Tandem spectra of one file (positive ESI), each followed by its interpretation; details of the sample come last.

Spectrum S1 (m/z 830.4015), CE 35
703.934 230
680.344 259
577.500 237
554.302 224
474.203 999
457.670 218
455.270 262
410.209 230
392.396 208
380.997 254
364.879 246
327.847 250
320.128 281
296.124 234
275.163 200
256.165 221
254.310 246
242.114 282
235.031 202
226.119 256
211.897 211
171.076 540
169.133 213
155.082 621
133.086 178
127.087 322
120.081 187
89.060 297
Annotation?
By mass alone: 171.076 C7H11N2O3+, 155.082 C7H11N2O2+, 127.087 C6H11N2O+, 120.081 C8H10N+, 89.060 C4H9O2+. Commonly read as 120.081 (phenylalanine immonium), 89.060 (polyethylene glycol unit), though other structures fit. No confident formula. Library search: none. Retention 1.6 min.

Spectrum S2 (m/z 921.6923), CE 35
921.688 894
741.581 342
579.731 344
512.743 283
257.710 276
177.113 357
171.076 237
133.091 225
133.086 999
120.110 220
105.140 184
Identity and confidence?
By mass alone: 171.076 C7H11N2O3+. No confident formula. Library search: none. Retention 1.4 min.

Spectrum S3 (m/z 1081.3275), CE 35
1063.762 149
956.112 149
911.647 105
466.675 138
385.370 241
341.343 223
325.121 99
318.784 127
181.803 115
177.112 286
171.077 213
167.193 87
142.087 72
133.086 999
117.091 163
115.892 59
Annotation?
By mass alone: 171.077 C7H11N2O3+, 117.091 C6H13O2+. No confident formula. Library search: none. Retention 1.5 min.

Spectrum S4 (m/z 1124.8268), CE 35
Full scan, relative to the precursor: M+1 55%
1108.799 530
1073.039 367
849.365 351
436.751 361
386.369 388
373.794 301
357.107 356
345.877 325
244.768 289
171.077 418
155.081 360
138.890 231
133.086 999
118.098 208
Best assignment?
By mass alone: 171.077 C7H11N2O3+, 118.098 C4H12N3O+. No confident formula. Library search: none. Retention 1.5 min.

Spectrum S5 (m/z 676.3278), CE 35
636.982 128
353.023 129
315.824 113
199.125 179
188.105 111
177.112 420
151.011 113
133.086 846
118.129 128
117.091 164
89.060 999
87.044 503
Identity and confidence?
By mass alone: 117.091 C6H13O2+, 89.060 C4H9O2+, 87.044 C4H7O2+. Commonly read as 89.060 (polyethylene glycol unit), though other structures fit. No confident formula. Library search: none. Retention 1.4 min.

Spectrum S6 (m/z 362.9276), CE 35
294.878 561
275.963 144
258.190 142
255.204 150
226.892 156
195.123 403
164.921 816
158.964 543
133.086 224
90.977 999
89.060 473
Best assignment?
Likely inorganic or metal-containing ion. Estimated probability 0.80. Retention 1.4 min.

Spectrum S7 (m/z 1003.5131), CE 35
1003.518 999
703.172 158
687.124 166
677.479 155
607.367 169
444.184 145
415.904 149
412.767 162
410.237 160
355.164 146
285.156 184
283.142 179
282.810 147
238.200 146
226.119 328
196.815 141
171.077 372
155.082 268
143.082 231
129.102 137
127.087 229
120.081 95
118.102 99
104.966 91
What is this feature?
By mass alone: 171.077 C7H11N2O3+, 155.082 C7H11N2O2+, 143.082 C6H11N2O2+, 129.102 C6H13N2O+, 127.087 C6H11N2O+, 120.081 C8H10N+. Commonly read as 120.081 (phenylalanine immonium), though other structures fit. No confident formula. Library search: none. Retention 1.5 min.

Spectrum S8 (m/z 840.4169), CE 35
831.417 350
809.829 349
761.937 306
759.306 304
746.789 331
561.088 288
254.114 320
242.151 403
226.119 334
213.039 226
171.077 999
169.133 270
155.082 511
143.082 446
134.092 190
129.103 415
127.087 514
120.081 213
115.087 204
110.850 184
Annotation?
By mass alone: 171.077 C7H11N2O3+, 155.082 C7H11N2O2+, 143.082 C6H11N2O2+, 129.103 C6H13N2O+, 127.087 C6H11N2O+, 120.081 C8H10N+, 115.087 C5H11N2O+. Commonly read as 120.081 (phenylalanine immonium), though other structures fit. No confident formula. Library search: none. Retention 1.6 min.

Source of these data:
MS platform: Obitrap ID-X Tribrid
Study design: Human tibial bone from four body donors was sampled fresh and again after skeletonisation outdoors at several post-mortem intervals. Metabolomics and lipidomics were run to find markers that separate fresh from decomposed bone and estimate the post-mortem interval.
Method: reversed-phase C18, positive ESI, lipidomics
Run type: pooled QC
Sample: material: Bone
Title: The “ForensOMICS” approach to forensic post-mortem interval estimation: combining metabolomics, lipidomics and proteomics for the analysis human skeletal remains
